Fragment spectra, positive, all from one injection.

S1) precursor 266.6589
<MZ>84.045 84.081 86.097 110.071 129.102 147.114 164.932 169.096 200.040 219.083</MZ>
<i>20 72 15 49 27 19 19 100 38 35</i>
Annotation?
Formula: undetermined. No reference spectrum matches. RT = 0.2 min

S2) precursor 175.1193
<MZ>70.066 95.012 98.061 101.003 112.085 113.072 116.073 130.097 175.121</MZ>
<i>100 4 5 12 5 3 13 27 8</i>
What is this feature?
Likely Arginine, NC(N)=NCCCC(N)C(=O)O (C6H14N4O2, [M+H]+). Likely class: Carboxylic acids and derivatives. Confidence 0.83. RT = 0.3 min.
Assigned peaks: 70.066: C4H8N+; 98.061: C5H8NO+; 130.097: C5H12N3O+; 175.121: precursor
Chance of each structure for C6H14N4O2 [M+H]+: Arginine, NC(N)=NCCCC(N)C(=O)O 0.83; something else 0.17

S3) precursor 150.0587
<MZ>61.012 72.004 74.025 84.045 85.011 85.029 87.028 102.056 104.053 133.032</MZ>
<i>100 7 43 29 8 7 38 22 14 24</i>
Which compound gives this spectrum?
C5H11NO2S, seen as [M+H]+; assigned to Methionine, CSCCC(N)C(=O)O. RT = 0.3 min

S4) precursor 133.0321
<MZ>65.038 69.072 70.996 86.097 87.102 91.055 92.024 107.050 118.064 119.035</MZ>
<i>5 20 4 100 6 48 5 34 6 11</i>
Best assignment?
Formula: undetermined. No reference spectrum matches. RT = 0.3 min

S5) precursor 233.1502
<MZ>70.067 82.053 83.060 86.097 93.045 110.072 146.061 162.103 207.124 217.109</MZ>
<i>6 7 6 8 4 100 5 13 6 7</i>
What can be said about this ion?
Likely formula C10H20N2O4 ([M+H]+, ion C10H21N2O4+). RT = 0.3 min

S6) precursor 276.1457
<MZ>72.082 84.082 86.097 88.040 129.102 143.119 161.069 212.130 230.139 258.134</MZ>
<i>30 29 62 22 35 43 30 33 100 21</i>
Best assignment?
Composition C12H22NO6+; not identified further. Likely class: Carboxylic acids and derivatives. This scan alone may not settle the call. Confidence 0.92. RT = 0.4 min.
Assigned peaks: 72.082: C4H10N+; 84.082: C5H10N+; 86.097: C5H12N+; 88.040: C3H6NO2+; 212.130: C11H18NO3+; 230.139: C11H20NO4+; 258.134: C12H20NO5+
Chance of each structure for C12H23NO7 [M+H-H2O]+: CC(C)CC(NC(C=O)C(O)C(O)C(O)CO)C(=O)O 0.39; CC(C)CC(NCC(=O)C(O)C(O)C(O)CO)C(=O)O 0.05; something else 0.56

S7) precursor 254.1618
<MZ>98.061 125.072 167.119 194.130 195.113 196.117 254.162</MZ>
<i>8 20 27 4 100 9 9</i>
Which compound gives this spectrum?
Tentatively Verpacamide A, NC(N)=NCCCC1NC(=O)C2CCCN2C1=O or a related isomer (C11H19N5O2, [M+H]+). Likely class: Carboxylic acids and derivatives. Confidence 0.68. RT = 0.4 min.
Assigned peaks: 98.061: C5H8NO+; 125.072: C6H9N2O+; 167.119: C9H15N2O+; 195.113: C10H15N2O2+; 254.162: precursor
Chance of each structure for C11H19N5O2 [M+H]+: Verpacamide A, NC(N)=NCCCC1NC(=O)C2CCCN2C1=O 0.68; something else 0.32

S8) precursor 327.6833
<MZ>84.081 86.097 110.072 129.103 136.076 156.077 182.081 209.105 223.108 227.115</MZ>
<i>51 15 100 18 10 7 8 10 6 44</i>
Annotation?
By mass alone: 110.072 C5H8N3+, 86.097 C5H12N+, 84.081 C5H10N+. Formula: undetermined. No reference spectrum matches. RT = 0.4 min

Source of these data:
Instrument: impact HD
Study design: Four human gut bacteria were grown anaerobically for 48 h in diluted BHI medium, some with a mix of reference chemical compounds added. Extracts were analysed by LC-MS/MS to find microbial biotransformation of the compounds. Uninoculated medium controls are included.
Setting: anaerobic
Time: 48 h
Extract: methanol-water (1:1)
Treatment: reference chemical compound mix
Run type: medium control
Medium: diluted BHI
Material: culture medium
Project: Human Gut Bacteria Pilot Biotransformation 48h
